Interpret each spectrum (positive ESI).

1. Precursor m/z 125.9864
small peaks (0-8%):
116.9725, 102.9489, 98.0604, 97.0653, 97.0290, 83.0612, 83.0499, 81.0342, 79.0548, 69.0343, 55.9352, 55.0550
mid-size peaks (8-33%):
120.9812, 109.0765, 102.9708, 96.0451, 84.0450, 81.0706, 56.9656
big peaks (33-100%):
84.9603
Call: Probably not a sample metabolite as such: calcium adduct ion, CaC3H4NO2+. RT = 36 s

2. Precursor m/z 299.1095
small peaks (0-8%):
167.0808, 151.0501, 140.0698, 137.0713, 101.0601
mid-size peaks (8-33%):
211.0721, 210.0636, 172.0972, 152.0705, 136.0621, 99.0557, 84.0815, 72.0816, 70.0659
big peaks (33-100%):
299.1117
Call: Fragments with one fitting formula: 152.0705 C8H10NO2+, 136.0621 C5H6N5+, 101.0601 C5H9O2+, 99.0557 C4H7N2O+, 84.0815 C5H10N+. Often a marker: 136.0621 (protonated adenine), 84.0815 (lysine or pipecolate immonium); isomers are possible. Formula candidates: C10H15N6O5+ (84% of fragment height). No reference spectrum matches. RT = 34 s

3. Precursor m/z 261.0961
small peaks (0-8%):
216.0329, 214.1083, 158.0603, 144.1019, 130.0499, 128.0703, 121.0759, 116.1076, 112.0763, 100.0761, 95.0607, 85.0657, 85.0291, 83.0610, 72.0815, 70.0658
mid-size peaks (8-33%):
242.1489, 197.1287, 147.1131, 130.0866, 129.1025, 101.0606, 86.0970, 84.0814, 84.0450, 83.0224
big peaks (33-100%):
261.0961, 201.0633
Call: Fragments with one fitting formula: 130.0866 C6H12NO2+, 130.0499 C5H8NO3+, 129.1025 C6H13N2O+, 121.0759 C7H9N2+, 112.0763 C6H10NO+, 100.0761 C5H10NO+, 95.0607 C5H7N2+, 86.0970 C5H12N+, 85.0291 C4H5O2+, 84.0814 C5H10N+, 84.0450 C4H6NO+, 83.0610 C4H7N2+, 72.0815 C4H10N+, 70.0658 C4H8N+. Often a marker: 86.0970 (leucine or isoleucine immonium), 84.0814 (lysine or pipecolate immonium); isomers are possible. No formula scored well. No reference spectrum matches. RT = 31 s

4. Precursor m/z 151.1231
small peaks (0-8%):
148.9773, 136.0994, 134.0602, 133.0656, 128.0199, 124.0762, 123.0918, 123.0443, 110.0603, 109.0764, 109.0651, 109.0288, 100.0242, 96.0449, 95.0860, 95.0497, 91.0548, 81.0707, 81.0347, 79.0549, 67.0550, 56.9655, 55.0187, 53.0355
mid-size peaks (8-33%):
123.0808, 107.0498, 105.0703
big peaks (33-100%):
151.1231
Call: The ion is C9H15N2+. RT = 34 s

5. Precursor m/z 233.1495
small peaks (0-8%):
215.1390 [C10H19N2O3+], 101.0715, 56.0503 [C3H6N+]
mid-size peaks (8-33%):
233.1498 [C10H21N2O4+ precursor], 187.1443 [C9H19N2O2+], 132.1020 [C6H14NO2+], 86.0970 [C5H12N+]
big peaks (33-100%):
74.0608 [C3H8NO+]
Call: Ion C10H21N2O4+, likely [M+H]+ of C10H20N2O4; structure open. Likely class: Carboxylic acids and derivatives. RT = 34 s.
Structure candidates for C10H20N2O4 [M+H]+, most likely first: Threonylleucine, CC(C)CC(NC(=O)C(N)C(C)O)C(=O)O: 30%; Thr-Ile, CCC(C)C(NC(=O)C(N)C(C)O)C(=O)O: 10%; none of these: 60%

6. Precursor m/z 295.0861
small peaks (0-8%):
164.0820 [C8H10N3O+], 147.1130, 137.0948, 130.0868 [C6H12NO2+], 129.1024, 115.0696, 81.0454 [C4H5N2+], 72.0815, 70.0659
mid-size peaks (8-33%):
122.0715 [C6H8N3+], 120.0811 [C8H10N+], 84.0814 [C5H10N+]
big peaks (33-100%):
295.0864 [C12H15N4O3S+ precursor], 123.0794 [C6H9N3+•], 114.0666 [C4H8N3O+]
Call: Ion C12H15N4O3S+, likely [M+H]+ of C12H14N4O3S; structure open. RT = 30 s.
Structure candidates for C12H14N4O3S [M+H]+, most likely first: Cc1ncc(Cn2c(C)c(CC(=O)O)sc2=O)c(N)n1 (in silico): 13%; none of these: 87%

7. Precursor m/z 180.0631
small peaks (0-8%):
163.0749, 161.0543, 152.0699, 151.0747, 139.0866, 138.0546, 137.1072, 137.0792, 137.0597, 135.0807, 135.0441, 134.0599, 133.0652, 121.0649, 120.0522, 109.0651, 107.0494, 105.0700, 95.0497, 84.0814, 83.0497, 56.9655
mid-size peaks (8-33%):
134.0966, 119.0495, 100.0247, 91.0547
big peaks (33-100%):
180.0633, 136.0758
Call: The ion is C7H11NNaO3+. This ion alone may not settle the call. RT = 31 s

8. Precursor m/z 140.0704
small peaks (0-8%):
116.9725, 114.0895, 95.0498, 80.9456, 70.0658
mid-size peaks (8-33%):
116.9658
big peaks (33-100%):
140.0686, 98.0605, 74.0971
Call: Losses from the precursor: C2H2O to 98.0605. Fragments with one fitting formula: 98.0605 C5H8NO+, 95.0498 C6H7O+, 74.0971 C4H12N+, 70.0658 C4H8N+. No formula scored well. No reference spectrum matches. RT = 33 s

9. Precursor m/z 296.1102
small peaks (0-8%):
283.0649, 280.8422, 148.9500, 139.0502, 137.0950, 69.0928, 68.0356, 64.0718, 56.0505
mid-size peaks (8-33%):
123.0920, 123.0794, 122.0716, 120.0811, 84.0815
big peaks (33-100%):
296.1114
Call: The ion is C12H19NNaO6+. This ion alone may not settle the call. RT = 34 s

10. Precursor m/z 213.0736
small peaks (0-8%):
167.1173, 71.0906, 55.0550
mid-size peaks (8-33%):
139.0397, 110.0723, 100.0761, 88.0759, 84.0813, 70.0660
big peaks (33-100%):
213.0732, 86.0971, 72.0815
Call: Fragments with one fitting formula: 139.0397 C7H7O3+. No formula scored well. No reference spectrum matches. RT = 37 s

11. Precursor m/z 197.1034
small peaks (0-8%):
179.0823, 179.0689 [C8H9N3O2+•], 152.0704, 138.0641, 137.0802, 110.0603 [C6H8NO+], 105.0702, 97.0765 [C5H9N2+], 84.0812 [C5H10N+], 56.9655, 55.0552 [C4H7+]
mid-size peaks (8-33%):
155.0819 [C7H11N2O2+], 153.1139 [C7H13N4+], 151.0753 [C7H9N3O+•], 137.0712 [C7H9N2O+], 137.0598, 136.0870 [C7H10N3+], 136.0759, 123.0445, 120.0448 [C7H6NO+], 96.0450 [C5H6NO+], 86.0970 [C5H12N+], 84.0451 [C4H6NO+], 70.0657 [C4H8N+], 60.0565
big peaks (33-100%):
197.1040 [C8H13N4O2+ precursor], 138.0550 [C7H8NO2+], 94.0657 [C6H8N+]
Call: Ion formula probably C8H13N4O2+. RT = 34 s

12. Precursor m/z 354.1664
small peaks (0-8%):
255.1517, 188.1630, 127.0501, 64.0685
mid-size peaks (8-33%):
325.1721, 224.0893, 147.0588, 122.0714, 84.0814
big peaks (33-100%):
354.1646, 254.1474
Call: Fragments with one fitting formula: 127.0501 C5H7N2O2+, 122.0714 C6H8N3+, 84.0814 C5H10N+. Often a marker: 84.0814 (lysine or pipecolate immonium); isomers are possible. No formula scored well. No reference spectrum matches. RT = 35 s

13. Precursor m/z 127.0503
small peaks (0-8%):
118.0355, 116.9725, 109.0765, 109.0400 [C5H5N2O+], 109.0289, 105.0038, 100.0761, 100.0248, 96.0450, 86.9932, 84.9603, 84.0813, 83.0497, 82.0293 [C4H4NO+], 81.0705, 81.0452, 81.0341, 67.9355, 57.9356, 56.9656, 56.0503 [C3H6N+], 55.0550 [C4H7+], 54.0346 [C3H4N+]
mid-size peaks (8-33%):
110.0240 [C5H4NO2+], 84.0450 [C4H6NO+], 82.0657
big peaks (33-100%):
127.0504 [C5H7N2O2+ precursor]
Call: Likely Thymine, Cc1cnc(O)nc1O (C5H6N2O2, [M+H]+). Likely class: Diazines. RT = 30 s.
Structure candidates for C5H6N2O2 [M+H]+, most likely first: Thymine, Cc1cnc(O)nc1O: 85%; none of these: 15%

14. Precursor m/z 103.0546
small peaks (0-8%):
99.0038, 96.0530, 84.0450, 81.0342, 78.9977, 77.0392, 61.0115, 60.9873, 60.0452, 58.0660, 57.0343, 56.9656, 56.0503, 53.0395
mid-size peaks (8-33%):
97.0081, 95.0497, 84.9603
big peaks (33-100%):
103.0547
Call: Ion formula probably C8H7+. This ion alone may not settle the call. RT = 30 s

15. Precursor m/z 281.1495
small peaks (0-8%):
238.1606, 237.1597 [C13H21N2O2+], 182.0808 [C9H12NO3+], 179.1178 [C10H15N2O+], 157.0604 [C6H9N2O3+], 152.0539, 151.0866 [C8H11N2O+], 136.0755 [C8H10NO+], 128.0813, 120.0809 [C8H10N+], 111.0552 [C5H7N2O+], 110.0716, 100.0763 [C5H10NO+], 86.0968 [C5H12N+], 84.0813 [C5H10N+], 84.0447 [C4H6NO+], 79.0549 [C6H7+], 70.0656 [C4H8N+], 59.0499 [C3H7O+], 56.0503 [C3H6N+]
mid-size peaks (8-33%):
163.0866 [C9H11N2O+], 135.0918 [C8H11N2+], 83.0498 [C5H7O+], 72.0815 [C4H10N+], 55.0551 [C4H7+]
big peaks (33-100%):
281.1491 [C14H21N2O4+ precursor], 181.0970 [C9H13N2O2+], 101.0602 [C5H9O2+]
Call: The ion is C14H21N2O4+. Likely class: Carboxylic acids and derivatives. This scan alone may not settle the call. RT = 32 s.
Structure candidates, most likely first: C[N+](C)(C)CC(=O)NC(Cc1ccc(O)cc1)C(=O)O as [M]+: 30%; Val-Tyr, CC(C)C(N)C(=O)NC(Cc1ccc(O)cc1)C(=O)O as [M+H]+: 8%; none of these: 62%

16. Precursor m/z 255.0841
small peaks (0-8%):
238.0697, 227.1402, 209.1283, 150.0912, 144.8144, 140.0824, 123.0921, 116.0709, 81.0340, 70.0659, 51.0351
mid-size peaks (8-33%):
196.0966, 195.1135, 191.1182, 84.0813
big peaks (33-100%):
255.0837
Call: Fragments with one fitting formula: 140.0824 C6H10N3O+, 123.0921 C7H11N2+, 116.0709 C5H10NO2+, 84.0813 C5H10N+, 81.0340 C5H5O+. Often a marker: 84.0813 (lysine or pipecolate immonium); isomers are possible. No formula scored well. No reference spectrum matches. RT = 37 s

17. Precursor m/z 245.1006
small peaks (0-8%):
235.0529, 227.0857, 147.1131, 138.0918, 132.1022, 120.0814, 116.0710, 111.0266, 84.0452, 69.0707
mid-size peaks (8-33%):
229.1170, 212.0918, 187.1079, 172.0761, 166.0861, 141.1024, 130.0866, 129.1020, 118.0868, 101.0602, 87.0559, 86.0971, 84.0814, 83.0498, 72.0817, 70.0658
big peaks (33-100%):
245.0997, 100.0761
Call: Fragments with one fitting formula: 141.1024 C7H13N2O+, 138.0918 C8H12NO+, 120.0814 C8H10N+, 116.0710 C5H10NO2+, 101.0602 C5H9O2+, 100.0761 C5H10NO+, 87.0559 C3H7N2O+, 86.0971 C5H12N+, 84.0814 C5H10N+, 83.0498 C5H7O+, 70.0658 C4H8N+. Often a marker: 120.0814 (phenylalanine immonium), 86.0971 (leucine or isoleucine immonium), 84.0814 (lysine or pipecolate immonium); isomers are possible. No formula scored well. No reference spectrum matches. RT = 32 s

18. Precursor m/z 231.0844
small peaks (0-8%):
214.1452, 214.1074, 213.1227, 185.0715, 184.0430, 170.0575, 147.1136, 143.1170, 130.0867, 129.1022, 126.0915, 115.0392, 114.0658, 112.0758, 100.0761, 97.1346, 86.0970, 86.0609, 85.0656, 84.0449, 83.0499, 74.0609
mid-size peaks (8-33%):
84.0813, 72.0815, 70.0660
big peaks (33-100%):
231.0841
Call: Fragments with one fitting formula: 126.0915 C7H12NO+, 114.0658 C4H8N3O+, 112.0758 C6H10NO+, 100.0761 C5H10NO+, 84.0813 C5H10N+, 84.0449 C4H6NO+, 72.0815 C4H10N+. Often a marker: 84.0813 (lysine or pipecolate immonium), 84.0449 (glutamate or glutamine fragment); isomers are possible. No formula scored well. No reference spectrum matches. RT = 33 s

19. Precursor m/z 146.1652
small peaks (0-8%):
142.0256, 130.0864, 122.0196, 119.0494, 100.0221, 91.0549, 87.0446, 84.0451, 75.0923 [C3H11N2+], 58.0660, 56.9657
mid-size peaks (8-33%):
146.1654 [C7H20N3+ precursor], 129.1389 [C7H17N2+], 112.1124, 84.0814
big peaks (33-100%):
124.0152, 72.0815 [C4H10N+]
Call: [M+H]+ of C7H19N3; best candidate, uncertain: spermidine, NCCCCNCCCN. Likely class: Organonitrogen compounds. RT = 35 s.
Structure candidates for C7H19N3 [M+H]+, most likely first: spermidine, NCCCCNCCCN: 50%; none of these: 50%

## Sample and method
Source: Rattus norvegicus
MS platform: Q Exactive
Sample metadata: extract: methanol-water methanol-water (1:1); time: time point 2; method: C18 reverse phase, positive mode, Q Exactive; treatment: control diet; strain: Sprague Dawley; material: feces; latitude and longitude as deposited: 42.06 N, 87.67 W
Title: ONR Primary - Stool and Plasma
MassIVE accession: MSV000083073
